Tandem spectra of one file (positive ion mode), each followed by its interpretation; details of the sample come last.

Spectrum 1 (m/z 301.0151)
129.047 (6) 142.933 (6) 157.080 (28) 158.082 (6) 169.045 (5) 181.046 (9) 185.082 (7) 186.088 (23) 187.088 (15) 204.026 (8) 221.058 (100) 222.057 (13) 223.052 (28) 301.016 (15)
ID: Losses from the precursor: SO3 to 221.058. Candidate ion formulas, none certain: C10H10ClN4O3S+ 0.12. Observed at 53 s.

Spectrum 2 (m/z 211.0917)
83.081 (6) 105.023 (14) 109.099 (6) 131.043 (7) 149.056 (100) [C7H10NaO2+] 150.058 (9) 156.052 (5) 170.025 (7) 185.090 (6) 191.017 (6) 193.068 (7) 193.123 (5) 200.060 (6) 211.095 (37) [C9H16NaO4+ precursor]
ID: Best ion formula, uncertain: C9H16NaO4+. This scan alone may not settle the call. Estimated probability 0.78. Observed at 46 s.

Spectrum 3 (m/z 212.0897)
87.036 (6) 105.028 (23) 106.031 (5) 108.953 (4) 116.959 (4) 126.050 (10) 149.058 (93) [C9H9O2+] 150.064 (11) 151.068 (4) 153.050 (4) 167.066 (6) 193.044 (6) 193.158 (3) 212.090 (100) [C10H14NO4+ precursor]
ID: C10H14NO4+; most likely C10H10O4 as [M+NH4]+. No structure assigned. Estimated probability 0.75. Observed at 32 s.
Candidates for C10H10O4 [M+NH4]+, with the chance of each: 2-formyloxyethyl benzoate, O=COCCOC(=O)c1ccccc1 (in silico): 19%; none of these: 81%

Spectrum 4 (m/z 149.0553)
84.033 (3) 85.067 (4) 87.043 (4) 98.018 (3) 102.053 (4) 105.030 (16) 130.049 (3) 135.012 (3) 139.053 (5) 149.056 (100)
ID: Fragments with one fitting formula: 102.053 C4H8NO2+, 87.043 C4H7O2+. Observed at 22 s.

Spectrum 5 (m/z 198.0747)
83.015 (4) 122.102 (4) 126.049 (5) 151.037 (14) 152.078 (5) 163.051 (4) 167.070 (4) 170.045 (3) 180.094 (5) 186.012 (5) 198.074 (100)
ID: The ion is C9H12NO4+. This scan alone may not settle the call. Observed at 28 s.

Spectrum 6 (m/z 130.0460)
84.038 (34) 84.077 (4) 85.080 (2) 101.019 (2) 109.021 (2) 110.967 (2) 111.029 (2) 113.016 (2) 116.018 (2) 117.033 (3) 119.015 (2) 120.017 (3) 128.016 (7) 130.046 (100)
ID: The ion is C3H9NNaO3+. This scan alone may not settle the call. Observed at 17 s.

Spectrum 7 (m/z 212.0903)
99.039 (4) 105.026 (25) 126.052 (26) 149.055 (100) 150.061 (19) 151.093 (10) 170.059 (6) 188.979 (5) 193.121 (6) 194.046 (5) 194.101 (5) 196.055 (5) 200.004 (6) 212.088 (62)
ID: C10H14NO4+; most likely C10H10O4 as [M+NH4]+. No structure assigned. Some main peaks are unassigned, so the spectrum may be mixed. Observed at 30 s.

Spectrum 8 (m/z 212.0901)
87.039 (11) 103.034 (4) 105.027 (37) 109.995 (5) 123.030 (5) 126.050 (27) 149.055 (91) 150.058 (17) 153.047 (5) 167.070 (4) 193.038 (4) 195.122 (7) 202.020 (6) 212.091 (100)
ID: C10H14NO4+; most likely C10H10O4 as [M+NH4]+. No structure assigned. Some main peaks are unassigned, so the spectrum may be mixed. Observed at 35 s.

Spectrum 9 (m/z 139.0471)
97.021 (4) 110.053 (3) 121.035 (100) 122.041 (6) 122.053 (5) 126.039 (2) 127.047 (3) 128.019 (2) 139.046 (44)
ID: The ion is C4H8N2NaO2+. This scan alone may not settle the call. Observed at 21 s.

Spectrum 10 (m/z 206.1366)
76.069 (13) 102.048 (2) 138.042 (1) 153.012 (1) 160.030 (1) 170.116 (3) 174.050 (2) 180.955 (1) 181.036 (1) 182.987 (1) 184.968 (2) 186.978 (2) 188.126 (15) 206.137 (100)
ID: The ion is C9H20NO4+. This scan alone may not settle the call. Observed at 48 s.

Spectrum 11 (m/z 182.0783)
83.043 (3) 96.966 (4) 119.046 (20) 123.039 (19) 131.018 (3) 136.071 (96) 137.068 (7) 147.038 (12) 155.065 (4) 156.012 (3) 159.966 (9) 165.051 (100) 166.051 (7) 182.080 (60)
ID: Losses from the precursor: NH3 to 165.051, CH2O2 to 136.071. Observed at 22 s.

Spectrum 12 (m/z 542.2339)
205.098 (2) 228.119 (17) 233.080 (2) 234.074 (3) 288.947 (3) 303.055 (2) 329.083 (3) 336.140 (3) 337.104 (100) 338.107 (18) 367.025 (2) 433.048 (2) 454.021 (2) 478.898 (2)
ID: Candidate ion formulas, none certain: C20H42NNaO12P+ 0.09. Observed at 51 s.

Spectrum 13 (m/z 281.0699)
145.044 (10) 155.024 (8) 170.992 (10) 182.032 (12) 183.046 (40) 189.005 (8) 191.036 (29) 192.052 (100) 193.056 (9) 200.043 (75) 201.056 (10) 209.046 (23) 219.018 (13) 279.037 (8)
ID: Likely calcium adduct ion: CaC12H17O5+. Estimated probability 0.55. Observed at 15 s.

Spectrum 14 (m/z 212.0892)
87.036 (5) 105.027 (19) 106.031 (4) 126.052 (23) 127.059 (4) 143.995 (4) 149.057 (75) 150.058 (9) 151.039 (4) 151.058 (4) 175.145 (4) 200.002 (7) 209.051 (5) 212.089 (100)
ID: C10H14NO4+; most likely C10H10O4 as [M+NH4]+. No structure assigned. Some main peaks are unassigned, so the spectrum may be mixed. Observed at 34 s.

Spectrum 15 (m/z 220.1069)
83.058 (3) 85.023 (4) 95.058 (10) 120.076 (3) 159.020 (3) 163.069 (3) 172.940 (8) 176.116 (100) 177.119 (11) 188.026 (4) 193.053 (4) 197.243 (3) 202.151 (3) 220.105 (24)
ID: Losses from the precursor: CO2 to 176.116. Candidate ion formulas, none certain: C11H14N3O2+ 0.10. Observed at 37 s.

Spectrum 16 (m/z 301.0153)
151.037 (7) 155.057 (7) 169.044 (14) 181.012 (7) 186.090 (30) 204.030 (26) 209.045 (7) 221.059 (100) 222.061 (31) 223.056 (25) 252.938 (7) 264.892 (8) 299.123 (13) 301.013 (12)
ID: Losses from the precursor: SO3 to 221.059. Observed at 52 s.

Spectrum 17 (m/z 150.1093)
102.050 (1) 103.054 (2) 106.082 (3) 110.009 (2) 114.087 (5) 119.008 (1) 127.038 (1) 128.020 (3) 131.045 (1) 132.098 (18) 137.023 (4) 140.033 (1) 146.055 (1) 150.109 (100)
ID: Losses from the precursor: H2O to 132.098, 2 H2O to 114.087. Observed at 16 s.

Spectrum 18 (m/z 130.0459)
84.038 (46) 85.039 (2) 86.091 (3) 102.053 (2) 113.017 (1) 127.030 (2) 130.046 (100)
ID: The ion is C3H9NNaO3+. This scan alone may not settle the call. Observed at 21 s.

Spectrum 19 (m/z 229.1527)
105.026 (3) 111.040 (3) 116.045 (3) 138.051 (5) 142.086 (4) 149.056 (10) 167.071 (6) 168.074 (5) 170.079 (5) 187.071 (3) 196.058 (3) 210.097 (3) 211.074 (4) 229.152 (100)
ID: Best ion formula, uncertain: C11H21N2O3+. The call may need more than this one scan. Observed at 27 s.

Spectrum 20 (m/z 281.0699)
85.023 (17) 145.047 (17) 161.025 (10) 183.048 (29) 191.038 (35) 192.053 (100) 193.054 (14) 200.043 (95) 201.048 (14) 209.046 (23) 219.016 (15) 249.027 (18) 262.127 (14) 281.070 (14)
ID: Likely calcium adduct ion: CaC12H17O5+. Estimated probability 0.55. Observed at 16 s.

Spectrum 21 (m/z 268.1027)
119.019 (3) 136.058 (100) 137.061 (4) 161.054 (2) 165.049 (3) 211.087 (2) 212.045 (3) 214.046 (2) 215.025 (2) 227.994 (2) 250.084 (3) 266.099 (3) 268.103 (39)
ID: [M+H]+ of C10H13N5O4; a weak lead is Adenosine, Nc1ncnc2c1ncn2C1OC(CO)C(O)C1O or something close to it. This scan alone may not settle the call. Estimated probability 0.61. Observed at 23 s.
Candidates for C10H13N5O4 [M+H]+, with the chance of each: Adenosine, Nc1ncnc2c1ncn2C1OC(CO)C(O)C1O: 30%; none of these: 70%

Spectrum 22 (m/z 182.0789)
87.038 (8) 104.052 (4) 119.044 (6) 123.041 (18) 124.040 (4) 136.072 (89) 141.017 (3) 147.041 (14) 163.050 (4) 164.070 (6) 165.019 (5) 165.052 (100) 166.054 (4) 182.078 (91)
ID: Losses from the precursor: NH3 to 165.052, H2O + NH3 to 147.041, CH2O2 to 136.072. Candidate ion formulas, none certain: C7H13NNaO3+ 0.27. Observed at 21 s.

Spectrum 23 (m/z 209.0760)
105.025 (23) 144.963 (5) 149.056 (100) [C7H10NaO2+] 151.016 (7) 164.002 (7) 177.088 (6) 179.067 (7) [C8H12NaO3+] 184.958 (7) 187.029 (5) 202.976 (7) 209.073 (35)
ID: Best ion formula, uncertain: C9H14NaO4+. This scan alone may not settle the call. Estimated probability 0.70. Observed at 64 s.

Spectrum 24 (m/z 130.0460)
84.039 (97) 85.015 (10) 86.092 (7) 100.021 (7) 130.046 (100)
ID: The ion is C3H9NNaO3+. This scan alone may not settle the call. Observed at 19 s.

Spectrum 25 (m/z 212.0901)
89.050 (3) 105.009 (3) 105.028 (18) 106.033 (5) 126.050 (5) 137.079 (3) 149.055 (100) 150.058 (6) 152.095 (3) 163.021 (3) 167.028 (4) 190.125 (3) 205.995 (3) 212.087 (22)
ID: Best ion formula, uncertain: C10H14NO4+. Some main peaks are unassigned, so the spectrum may be mixed. Observed at 27 s.

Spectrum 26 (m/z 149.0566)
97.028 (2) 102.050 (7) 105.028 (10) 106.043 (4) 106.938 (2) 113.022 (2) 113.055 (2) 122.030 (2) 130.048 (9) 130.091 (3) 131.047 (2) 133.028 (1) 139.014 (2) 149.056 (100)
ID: Best ion formula, uncertain: C7H10NaO2+. This scan alone may not settle the call. Observed at 18 s.

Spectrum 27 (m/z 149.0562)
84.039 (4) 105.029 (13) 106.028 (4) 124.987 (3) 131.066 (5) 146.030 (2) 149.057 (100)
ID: Best ion formula, uncertain: C7H10NaO2+. This scan alone may not settle the call. Observed at 27 s.

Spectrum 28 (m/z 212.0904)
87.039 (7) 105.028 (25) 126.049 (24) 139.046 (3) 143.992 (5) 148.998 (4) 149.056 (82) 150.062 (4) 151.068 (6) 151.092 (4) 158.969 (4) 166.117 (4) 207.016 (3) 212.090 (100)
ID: Best ion formula, uncertain: C10H14NO4+. Some main peaks are unassigned, so the spectrum may be mixed. Observed at 33 s.

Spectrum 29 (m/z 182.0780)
91.040 (4) [C3H7O3+] 96.040 (6) [C3H7NNaO+] 119.047 (10) [C6H8NaO+] 121.060 (4) [C6H10NaO+] 123.041 (20) [C5H8NaO2+] 135.045 (4) 136.072 (100) [C6H11NNaO+] 136.131 (5) 141.949 (6) 147.038 (10) 159.965 (12) 165.052 (91) [C7H10NaO3+] 166.059 (6) 182.080 (89) [C7H13NNaO3+ precursor]
ID: Best ion formula, uncertain: C7H13NNaO3+. This scan alone may not settle the call. Estimated probability 0.78. Observed at 23 s.

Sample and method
Source: Homo sapiens
Acquired on: maXis
Material: skin
Clinical group: healthy
Data set: DrugMetabolism
